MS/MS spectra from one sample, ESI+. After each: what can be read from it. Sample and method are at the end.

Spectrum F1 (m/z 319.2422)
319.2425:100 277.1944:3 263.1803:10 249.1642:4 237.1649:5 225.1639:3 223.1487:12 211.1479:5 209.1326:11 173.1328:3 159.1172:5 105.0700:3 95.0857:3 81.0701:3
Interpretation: Ion formula probably C24H31+. The call may need more than this one scan. RT = 3.7 min.
Peak assignments: 81.0701 C6H9+; 95.0857 C7H11+; 105.0700 C8H9+; 159.1172 C12H15+; 173.1328 C13H17+; 209.1326 C16H17+; 211.1479 C16H19+; 223.1487 C17H19+ (loss of C7H12); 225.1639 C17H21+ (loss of C7H10); 237.1649 C18H21+ (loss of C6H10); 249.1642 C19H21+ (loss of C5H10); 263.1803 C20H23+ (loss of C4H8); 277.1944 C21H25+ (loss of C3H6); 319.2425 C24H31+ (precursor)

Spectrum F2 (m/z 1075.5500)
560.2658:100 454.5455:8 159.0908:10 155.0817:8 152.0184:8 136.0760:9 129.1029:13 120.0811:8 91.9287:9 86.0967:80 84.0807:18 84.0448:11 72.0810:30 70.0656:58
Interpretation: Small ions: 155.0817 C7H11N2O2+, 136.0760 C8H10NO+, 120.0811 C8H10N+, 86.0967 C5H12N+, 84.0807 C5H10N+, 84.0448 C4H6NO+, 72.0810 C4H10N+, 70.0656 C4H8N+. RT = 3.8 min

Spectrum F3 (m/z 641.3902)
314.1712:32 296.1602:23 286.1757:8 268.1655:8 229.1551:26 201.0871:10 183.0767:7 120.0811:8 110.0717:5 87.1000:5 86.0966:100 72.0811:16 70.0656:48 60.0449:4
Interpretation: Ion formula probably C30H53N6O9+. RT = 3.8 min.
Peak assignments: 60.0449 C2H6NO+; 70.0656 C4H8N+; 72.0811 C4H10N+; 86.0966 C5H12N+; 110.0717 C5H8N3+; 120.0811 C8H10N+; 183.0767 C8H11N2O3+; 201.0871 C8H13N2O4+; 229.1551 C11H21N2O3+; 268.1655 C13H22N3O3+; 286.1757 C13H24N3O4+; 296.1602 C14H22N3O4+; 314.1712 C14H24N3O5+

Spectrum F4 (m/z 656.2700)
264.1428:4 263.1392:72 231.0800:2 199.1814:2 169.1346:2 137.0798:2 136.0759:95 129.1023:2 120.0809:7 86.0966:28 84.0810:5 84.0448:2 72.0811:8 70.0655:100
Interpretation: Small ions: 136.0759 C8H10NO+, 120.0809 C8H10N+, 86.0966 C5H12N+, 72.0811 C4H10N+, 70.0655 C4H8N+. RT = 3.8 min

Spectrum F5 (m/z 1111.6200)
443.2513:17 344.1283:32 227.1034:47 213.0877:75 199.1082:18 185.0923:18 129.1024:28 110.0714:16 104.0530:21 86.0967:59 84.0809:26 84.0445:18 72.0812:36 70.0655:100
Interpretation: Small ions: 110.0714 C5H8N3+, 86.0967 C5H12N+, 84.0809 C5H10N+, 84.0445 C4H6NO+, 72.0812 C4H10N+, 70.0655 C4H8N+. RT = 3.8 min

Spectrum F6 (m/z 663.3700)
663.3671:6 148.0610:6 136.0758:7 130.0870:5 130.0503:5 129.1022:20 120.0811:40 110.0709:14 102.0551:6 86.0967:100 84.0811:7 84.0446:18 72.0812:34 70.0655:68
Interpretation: C30H52N6NaO9+; most likely C30H52N6O9 as [M+Na]+. No structure assigned. Another ion of the same compound would help confirm this. RT = 3.8 min.
Peak assignments: 70.0655 C4H8N+; 72.0812 C4H10N+; 84.0446 C4H6NO+; 84.0811 C5H10N+; 86.0967 C5H12N+; 102.0551 C4H8NO2+; 110.0709 C5H8N3+; 120.0811 C8H10N+; 130.0503 C5H8NO3+; 130.0870 C6H12NO2+; 136.0758 C8H10NO+; 663.3671 C30H52N6NaO9+ (precursor)

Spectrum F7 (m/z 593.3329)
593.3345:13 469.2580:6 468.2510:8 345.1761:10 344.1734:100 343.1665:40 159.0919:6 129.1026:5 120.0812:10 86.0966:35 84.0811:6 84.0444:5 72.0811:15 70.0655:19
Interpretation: Ion formula probably C33H45N4O6+. Class: Tetrapyrroles and derivatives. A better scan would help confirm this. RT = 3.8 min.
Peak assignments: 70.0655 C4H8N+; 72.0811 C4H10N+; 84.0444 C4H6NO+; 84.0811 C5H10N+; 86.0966 C5H12N+; 120.0812 C8H10N+; 159.0919 C10H11N2+; 343.1665 C19H23N2O4+; 344.1734 C19H24N2O4+•; 468.2510 C26H34N3O5+; 469.2580 C28H37O6+; 593.3345 C33H45N4O6+ (precursor)
Candidates for C33H44N4O6 [M+H]+, with the chance of each: CCC1=C(C)C(Cc2[nH]c(C=C3N=C(CC4NC(=O)C(C)C4CC)C(C)=C3CCC(=O)O)c(CCC(=O)O)c2C)NC1=O (in silico), p=11%; something else, p=89%

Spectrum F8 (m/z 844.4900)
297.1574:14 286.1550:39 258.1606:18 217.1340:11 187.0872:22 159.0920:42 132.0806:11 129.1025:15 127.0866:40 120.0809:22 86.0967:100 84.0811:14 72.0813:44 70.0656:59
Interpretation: C41H66N9O10+; most likely C41H65N9O10 as [M+H]+. No structure assigned. Class: Polypeptides. A better scan would help confirm this. RT = 3.8 min.
Peak assignments: 70.0656 C4H8N+; 72.0813 C4H10N+; 84.0811 C5H10N+; 86.0967 C5H12N+; 120.0809 C8H10N+; 127.0866 C6H11N2O+; 132.0806 C9H10N+; 159.0920 C10H11N2+; 187.0872 C11H11N2O+; 217.1340 C13H17N2O+; 258.1606 C15H20N3O+; 286.1550 C16H20N3O2+; 297.1574 C14H17N8+

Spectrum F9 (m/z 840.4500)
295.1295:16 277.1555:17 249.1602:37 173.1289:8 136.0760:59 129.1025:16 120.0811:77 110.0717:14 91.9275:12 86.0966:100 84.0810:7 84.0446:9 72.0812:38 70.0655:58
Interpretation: C42H62N7O11+; most likely C42H61N7O11 as [M+H]+. No structure assigned. RT = 3.8 min.
Peak assignments: 70.0655 C4H8N+; 72.0812 C4H10N+; 84.0446 C4H6NO+; 84.0810 C5H10N+; 86.0966 C5H12N+; 110.0717 C5H8N3+; 120.0811 C8H10N+; 136.0760 C8H10NO+; 173.1289 C8H17N2O2+; 249.1602 C14H21N2O2+; 277.1555 C15H21N2O3+

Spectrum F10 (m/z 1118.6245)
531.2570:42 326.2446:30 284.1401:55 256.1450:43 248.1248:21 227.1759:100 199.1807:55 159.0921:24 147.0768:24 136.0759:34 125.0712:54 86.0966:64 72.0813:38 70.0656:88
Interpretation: C56H84N11O13+; most likely C56H83N11O13 as [M+H]+. No structure assigned. Class: Polypeptides. RT = 3.8 min.
Peak assignments: 70.0656 C4H8N+; 72.0813 C4H10N+; 86.0966 C5H12N+; 125.0712 C6H9N2O+; 136.0759 C8H10NO+; 147.0768 C5H11N2O3+; 159.0921 C10H11N2+; 199.1807 C11H23N2O+; 227.1759 C12H23N2O2+; 256.1450 C15H18N3O+; 284.1401 C16H18N3O2+; 326.2446 C17H32N3O3+
Candidates for C56H83N11O13 [M+H]+, with the chance of each: CC(C)CC(N)C(=O)NC(CC(C)C)C(=O)NC(C(=O)NC(C(=O)NC(Cc1ccc(O)cc1)C(=O)N1CCCC1C(=O)NC(Cc1c[nH]c2ccccc12)C(=O)NC(C(=O)NC(CCC(N)=O)C(=O)O)C(C)O)C(C)C)C(C)C (in silico), p=16%; something else, p=84%

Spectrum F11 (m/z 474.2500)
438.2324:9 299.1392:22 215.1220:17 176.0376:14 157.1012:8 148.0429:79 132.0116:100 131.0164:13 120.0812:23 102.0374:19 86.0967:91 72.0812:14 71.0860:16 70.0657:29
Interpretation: Ion formula probably C23H40NO7S+. A better scan would help confirm this. RT = 3.8 min.
Peak assignments: 70.0657 C4H8N+; 71.0860 C5H11+; 72.0812 C4H10N+; 86.0967 C5H12N+; 102.0374 C4H8NS+; 120.0812 C8H10N+; 131.0164 C5H7O2S+; 132.0116 C4H6NO2S+; 148.0429 C5H10NO2S+; 157.1012 C12H13+; 176.0376 C6H10NO3S+; 438.2324 C23H36NO5S+ (loss of 2 H2O)

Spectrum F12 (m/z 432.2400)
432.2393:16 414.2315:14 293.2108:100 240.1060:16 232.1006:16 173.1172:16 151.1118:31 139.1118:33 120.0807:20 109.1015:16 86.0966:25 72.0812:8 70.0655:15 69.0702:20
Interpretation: Ion formula probably C21H38NO6S+. Another ion of the same compound would help confirm this. RT = 3.9 min.
Peak assignments: 69.0702 C5H9+; 70.0655 C4H8N+; 72.0812 C4H10N+; 86.0966 C5H12N+; 109.1015 C8H13+; 120.0807 C8H10N+; 139.1118 C9H15O+; 151.1118 C10H15O+; 173.1172 C9H17O3+; 232.1006 C10H18NO3S+; 240.1060 C12H18NO2S+; 293.2108 C18H29O3+; 414.2315 C21H36NO5S+ (loss of H2O); 432.2393 C21H38NO6S+ (precursor)

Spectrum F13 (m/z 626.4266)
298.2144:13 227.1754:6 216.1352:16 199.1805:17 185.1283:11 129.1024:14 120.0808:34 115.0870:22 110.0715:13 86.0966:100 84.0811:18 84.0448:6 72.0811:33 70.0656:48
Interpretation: Ion formula probably C30H56N7O7+. A better scan would help confirm this. RT = 3.9 min.
Peak assignments: 70.0656 C4H8N+; 72.0811 C4H10N+; 84.0448 C4H6NO+; 84.0811 C5H10N+; 86.0966 C5H12N+; 110.0715 C5H8N3+; 115.0870 C5H11N2O+; 120.0808 C8H10N+; 185.1283 C9H17N2O2+; 199.1805 C11H23N2O+; 216.1352 C9H18N3O3+; 227.1754 C12H23N2O2+

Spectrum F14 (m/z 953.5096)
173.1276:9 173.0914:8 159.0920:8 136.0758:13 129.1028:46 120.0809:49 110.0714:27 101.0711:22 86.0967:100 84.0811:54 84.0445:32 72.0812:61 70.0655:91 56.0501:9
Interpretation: Ion formula probably C44H70N10NaO12+. Another ion of the same compound would help confirm this. RT = 3.9 min.
Peak assignments: 56.0501 C3H6N+; 70.0655 C4H8N+; 72.0812 C4H10N+; 84.0445 C4H6NO+; 84.0811 C5H10N+; 86.0967 C5H12N+; 101.0711 C4H9N2O+; 110.0714 C5H8N3+; 120.0809 C8H10N+; 136.0758 C8H10NO+; 159.0920 C10H11N2+; 173.0914 C7H13N2O3+

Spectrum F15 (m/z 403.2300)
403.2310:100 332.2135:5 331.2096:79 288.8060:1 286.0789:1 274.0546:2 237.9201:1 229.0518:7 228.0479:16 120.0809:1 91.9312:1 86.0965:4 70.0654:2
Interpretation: Ion formula probably C18H36NaO8+. RT = 3.9 min.
Peak assignments: 331.2096 C15H32NaO6+ (loss of C3H4O2); 403.2310 C18H36NaO8+ (precursor)
Candidates for C18H36O8 [M+Na]+, with the chance of each: CC(O)COC(C)COC(C)COC(C)COC(C)COCCC(=O)O, p=18%; CCC(C)COCCOCCOCCOCCOCCOCCC(=O)O, p=11%; CC(O)COC(C)COC(C)COC(C)COC(C)COC(C)C(=O)O (in silico), p=3%; something else, p=68%

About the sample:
Organism or sample type: Mus musculus
Instrument: Q Exactive
Run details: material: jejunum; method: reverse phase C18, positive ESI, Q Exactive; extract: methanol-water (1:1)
Study: ABX 3D Mouse Plates 1-16
